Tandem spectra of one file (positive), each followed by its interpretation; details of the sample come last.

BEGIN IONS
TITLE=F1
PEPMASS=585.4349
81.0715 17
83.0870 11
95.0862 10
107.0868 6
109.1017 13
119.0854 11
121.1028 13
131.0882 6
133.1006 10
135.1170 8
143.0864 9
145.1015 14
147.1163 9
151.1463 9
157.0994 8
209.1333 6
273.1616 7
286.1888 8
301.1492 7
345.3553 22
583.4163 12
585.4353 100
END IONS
Fragments with one fitting formula: 145.1015 C11H13+, 135.1170 C10H15+, 119.0854 C9H11+, 109.1017 C8H13+, 95.0862 C7H11+. Formula: undetermined. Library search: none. RT = 442 s

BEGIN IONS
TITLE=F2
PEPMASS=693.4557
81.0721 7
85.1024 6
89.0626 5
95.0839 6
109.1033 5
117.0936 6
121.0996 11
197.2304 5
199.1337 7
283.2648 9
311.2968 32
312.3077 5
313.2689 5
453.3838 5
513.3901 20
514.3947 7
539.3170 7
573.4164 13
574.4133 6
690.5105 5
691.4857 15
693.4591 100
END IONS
Formula: undetermined. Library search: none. RT = 442 s

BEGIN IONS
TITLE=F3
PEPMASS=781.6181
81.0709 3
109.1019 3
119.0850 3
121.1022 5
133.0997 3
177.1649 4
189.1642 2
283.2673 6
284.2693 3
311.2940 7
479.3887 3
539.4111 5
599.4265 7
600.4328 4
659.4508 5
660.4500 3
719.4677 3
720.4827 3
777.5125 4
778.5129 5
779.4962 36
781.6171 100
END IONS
Formula: undetermined. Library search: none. RT = 443 s

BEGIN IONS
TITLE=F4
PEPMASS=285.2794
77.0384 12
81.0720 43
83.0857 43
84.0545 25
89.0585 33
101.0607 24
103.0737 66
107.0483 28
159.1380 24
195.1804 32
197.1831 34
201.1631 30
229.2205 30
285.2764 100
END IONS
Composition C18H37O2+; not identified further. This scan alone may not settle the call. RT = 443 s

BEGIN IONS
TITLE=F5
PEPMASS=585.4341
81.0698 14 C6H9+
83.0870 12
95.0859 18 C7H11+
97.1011 11 C7H13+
105.0686 9
109.1017 22 C8H13+
119.0851 14 C9H11+
121.1022 14 C9H13+
123.1163 10 C9H15+
130.0796 10
131.0863 14 C10H11+
137.1332 9 C10H17+
147.1182 13
151.1479 9 C11H19+
169.1000 8
171.1166 15 C13H15+
181.1213 9
299.1423 8
301.1598 9
345.3516 21
583.4178 12
585.4351 100 C31H62NaO8+ precursor
END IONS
Ion formula probably C31H62NaO8+. (p = 0.55). RT = 443 s

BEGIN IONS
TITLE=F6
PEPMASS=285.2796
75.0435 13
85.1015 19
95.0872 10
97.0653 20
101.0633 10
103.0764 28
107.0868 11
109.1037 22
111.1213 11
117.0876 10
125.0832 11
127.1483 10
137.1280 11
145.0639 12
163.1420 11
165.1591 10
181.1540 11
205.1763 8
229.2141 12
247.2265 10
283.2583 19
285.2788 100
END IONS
Ion formula probably C18H37O2+. RT = 444 s

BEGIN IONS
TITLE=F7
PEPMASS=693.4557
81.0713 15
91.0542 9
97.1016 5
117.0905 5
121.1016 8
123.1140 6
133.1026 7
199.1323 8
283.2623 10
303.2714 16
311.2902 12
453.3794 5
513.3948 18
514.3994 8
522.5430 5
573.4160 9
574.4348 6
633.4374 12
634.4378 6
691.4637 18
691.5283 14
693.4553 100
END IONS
Fragments with one fitting formula: 121.1016 C9H13+, 97.1016 C7H13+, 91.0542 C7H7+. Possible markers: 91.0542 (benzyl or tropylium). Formula: undetermined. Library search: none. RT = 444 s

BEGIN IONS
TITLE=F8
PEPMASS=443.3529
81.0690 10
109.1012 6 C8H13+
121.0669 5
121.1012 6 C9H13+
122.0728 5
123.1160 5
136.0894 4
137.0992 5
149.0963 9 C10H13O+
164.0833 4
165.0912 100 C10H13O2+
166.0942 10
175.1182 3
177.0900 5
190.0973 6
191.1058 6
205.1228 27 C13H17O2+
267.2655 6
340.3192 4
415.3134 5
441.3553 8
443.3524 27 C29H47O3+ precursor
END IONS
Ion formula probably C29H47O3+. (p = 0.80). RT = 445 s

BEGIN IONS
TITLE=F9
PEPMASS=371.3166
83.0506 6
101.0604 32 C5H9O2+
111.0447 26 C6H7O2+
113.1332 4
129.0548 100 C6H9O3+
130.0583 5
147.0656 63 C6H11O4+
177.0560 4
241.1808 3
END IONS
[M+H]+ of C22H42O4, probably Di(2-ethylhexyl) adipate, CCCCC(CC)COC(=O)CCCCC(=O)OCC(CC)CCCC. (p = 0.85). RT = 447 s.
Structure candidates for C22H42O4 [M+H]+, most likely first: Di(2-ethylhexyl) adipate, CCCCC(CC)COC(=O)CCCCC(=O)OCC(CC)CCCC (85%); not listed (15%)

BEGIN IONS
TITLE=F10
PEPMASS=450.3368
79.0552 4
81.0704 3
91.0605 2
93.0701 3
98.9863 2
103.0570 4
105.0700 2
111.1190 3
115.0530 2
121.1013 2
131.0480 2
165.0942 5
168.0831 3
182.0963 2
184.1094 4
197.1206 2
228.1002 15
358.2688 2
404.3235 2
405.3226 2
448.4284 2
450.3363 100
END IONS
Fragments with one fitting formula: 121.1013 C9H13+, 105.0700 C8H9+, 93.0701 C7H9+, 81.0704 C6H9+. Formula: undetermined. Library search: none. RT = 451 s

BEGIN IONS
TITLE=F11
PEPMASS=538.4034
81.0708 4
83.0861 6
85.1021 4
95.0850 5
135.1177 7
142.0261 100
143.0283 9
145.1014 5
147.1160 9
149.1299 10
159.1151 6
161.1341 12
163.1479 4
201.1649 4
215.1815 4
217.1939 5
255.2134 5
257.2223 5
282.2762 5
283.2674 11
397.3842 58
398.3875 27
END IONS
Neutral losses: C2H8NO4P to 397.3842. Fragments with one fitting formula: 83.0861 C6H11+. Formula: undetermined. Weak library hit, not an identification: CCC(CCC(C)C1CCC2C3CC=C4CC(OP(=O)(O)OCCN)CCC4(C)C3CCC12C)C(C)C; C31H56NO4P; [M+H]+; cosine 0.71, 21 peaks. RT = 451 s

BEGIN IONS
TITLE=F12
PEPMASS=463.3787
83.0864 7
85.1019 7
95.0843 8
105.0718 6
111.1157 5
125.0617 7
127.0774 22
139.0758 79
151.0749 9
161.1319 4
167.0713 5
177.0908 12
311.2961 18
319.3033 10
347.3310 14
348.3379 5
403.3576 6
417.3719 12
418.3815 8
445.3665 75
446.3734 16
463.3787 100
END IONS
Ion C29H51O4+, likely [M+H]+ of C29H50O4; structure open. RT = 453 s

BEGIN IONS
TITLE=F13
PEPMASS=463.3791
95.0854 7 C7H11+
123.0808 6 C8H11O+
125.0600 11 C7H9O2+
127.0758 33 C7H11O2+
137.0610 13
139.0758 86 C8H11O2+
140.0765 6
149.0607 12 C9H9O2+
151.0757 8 C9H11O2+
167.0777 7
177.0916 9 C11H13O2+
301.2885 7 C22H37+
311.2959 13 C20H39O2+
312.2961 6
319.3020 9
347.3288 12
373.3091 7
417.3736 19 C28H49O2+
418.3766 6
445.3700 73
446.3730 19
463.3794 100 C29H51O4+ precursor
END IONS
Ion C29H51O4+, likely [M+H]+ of C29H50O4; structure open. (p = 0.85). RT = 454 s.
Structure candidates for C29H50O4 [M+H]+, most likely first: Alpha-Tocospiro A, CC(=O)C1(O)C(C)=C(C)C(=O)C12CCC(C)(CCCC(C)CCCC(C)CCCC(C)C)O2 (15%); CC(=O)C12OC(C)(CCCC(C)CCCC(C)CCCC(C)C)CCC1(O)C(=O)C(C)=C2C (9%); CC1=C(CCC(C)(O)CCCC(C)CCCC(C)CCCC(C)C)C(=O)C2(C)OC2(C)C1=O (5%); CC1=C(C)C(=O)C2(C)OC(C)(CCCC(C)CCCC(C)CCCC(C)C)CCC2(O)C1=O (4%); CC1=C(C)C(=O)C2(CCC(C)(O)CCCC(C)CCCC(C)CCCC(C)C)OC2(C)C1=O (4%); not listed (63%)

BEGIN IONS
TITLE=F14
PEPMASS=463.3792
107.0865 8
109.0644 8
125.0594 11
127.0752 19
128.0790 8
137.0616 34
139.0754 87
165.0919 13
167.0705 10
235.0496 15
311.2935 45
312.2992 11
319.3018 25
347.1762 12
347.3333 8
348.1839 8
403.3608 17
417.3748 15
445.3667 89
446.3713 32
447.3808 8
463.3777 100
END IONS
Ion formula probably C29H51O4+. RT = 455 s

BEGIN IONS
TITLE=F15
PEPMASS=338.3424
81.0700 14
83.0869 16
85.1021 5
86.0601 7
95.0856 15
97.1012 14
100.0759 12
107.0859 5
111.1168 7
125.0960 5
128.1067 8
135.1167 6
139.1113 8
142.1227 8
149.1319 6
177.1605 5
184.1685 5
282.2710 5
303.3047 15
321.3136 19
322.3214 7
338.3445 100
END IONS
Neutral losses: H2O + NH3 to 303.3047. Fragments with one fitting formula: 142.1227 C8H16NO+, 135.1167 C10H15+, 125.0960 C8H13O+, 111.1168 C8H15+, 107.0859 C8H11+, 100.0759 C5H10NO+, 97.1012 C7H13+, 95.0856 C7H11+, 86.0601 C4H8NO+, 81.0700 C6H9+. Formula: undetermined. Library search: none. RT = 455 s

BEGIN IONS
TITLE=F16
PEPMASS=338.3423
81.0709 5 C6H9+
83.0866 8 C6H11+
95.0863 9 C7H11+
97.1023 14 C7H13+
100.0783 5
109.1010 8 C8H13+
111.1180 7 C8H15+
121.1017 4 C9H13+
125.1331 7 C9H17+
128.1071 8 C7H14NO+
135.1160 6
137.1317 6
149.1317 6
153.1278 5 C10H17O+
156.1384 6 C9H18NO+
184.1695 6 C11H22NO+
212.2026 5
240.2336 5 C15H30NO+
303.3043 17 C22H39+
321.3146 27
322.3173 7
338.3416 100 C22H44NO+ precursor
END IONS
A weak lead: FA 22:1 amide, C22H43NO, [M+H]+. (p = 0.50). RT = 456 s

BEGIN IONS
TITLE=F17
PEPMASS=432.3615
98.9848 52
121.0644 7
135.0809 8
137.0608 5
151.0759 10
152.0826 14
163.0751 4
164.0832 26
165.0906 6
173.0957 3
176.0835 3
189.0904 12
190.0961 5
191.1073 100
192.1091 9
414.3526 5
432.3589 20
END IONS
Fragments with one fitting formula: 151.0759 C9H11O2+, 135.0809 C9H11O+. Formula: undetermined. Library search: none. RT = 462 s

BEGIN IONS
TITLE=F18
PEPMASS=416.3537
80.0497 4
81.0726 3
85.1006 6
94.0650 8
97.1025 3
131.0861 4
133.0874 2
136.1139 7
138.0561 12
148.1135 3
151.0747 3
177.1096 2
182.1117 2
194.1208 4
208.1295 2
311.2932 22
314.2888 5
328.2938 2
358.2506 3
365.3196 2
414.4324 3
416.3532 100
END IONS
Ion formula probably C27H46NO2+. This scan alone may not settle the call. RT = 463 s

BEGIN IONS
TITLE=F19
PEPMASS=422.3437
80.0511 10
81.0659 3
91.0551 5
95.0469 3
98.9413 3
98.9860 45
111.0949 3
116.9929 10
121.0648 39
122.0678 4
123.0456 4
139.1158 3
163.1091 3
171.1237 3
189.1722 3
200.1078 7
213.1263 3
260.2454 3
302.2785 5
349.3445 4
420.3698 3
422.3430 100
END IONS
Fragments with one fitting formula: 121.0648 C8H9O+. Formula: undetermined. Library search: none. RT = 466 s

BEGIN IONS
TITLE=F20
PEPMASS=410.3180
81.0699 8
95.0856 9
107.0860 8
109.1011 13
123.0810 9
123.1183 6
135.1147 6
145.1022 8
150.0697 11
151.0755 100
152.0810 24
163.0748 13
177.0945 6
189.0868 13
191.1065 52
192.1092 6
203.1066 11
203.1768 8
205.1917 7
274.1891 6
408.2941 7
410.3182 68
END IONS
Fragments with one fitting formula: 151.0755 C9H11O2+, 123.0810 C8H11O+, 109.1011 C8H13+, 107.0860 C8H11+, 95.0856 C7H11+, 81.0699 C6H9+. Formula: undetermined. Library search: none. RT = 468 s

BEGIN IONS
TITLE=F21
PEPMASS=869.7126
98.9846 100 H4O4P+
116.9952 7
267.1721 17 C12H28O4P+
435.3600 20 C24H52O4P+
436.3623 6
END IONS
[2M+H]+ of C24H51O4P; best candidate, uncertain: Tris(2-ethylhexyl)phosphate, CCCCC(CC)COP(=O)(OCC(CC)CCCC)OCC(CC)CCCC. Another ion of the same compound would help confirm this. (p = 0.55). RT = 468 s

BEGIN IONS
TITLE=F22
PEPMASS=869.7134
98.9846 100 H4O4P+
116.9949 8
267.1717 18 C12H28O4P+
435.3609 22 C24H52O4P+
436.3636 5
END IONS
[2M+H]+ of C24H51O4P; best candidate, uncertain: Tris(2-ethylhexyl)phosphate, CCCCC(CC)COP(=O)(OCC(CC)CCCC)OCC(CC)CCCC. Another ion of the same compound would help confirm this. (p = 0.53). RT = 469 s

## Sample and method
Species: Homo sapiens
Mass spectrometer: maXis
Material: feces (swab extract)
Method: RP C18 LC-MS/MS positive, maXis qTOF
Extract: 90% ethanol
Title: AMG 500 antibiotics 09222016
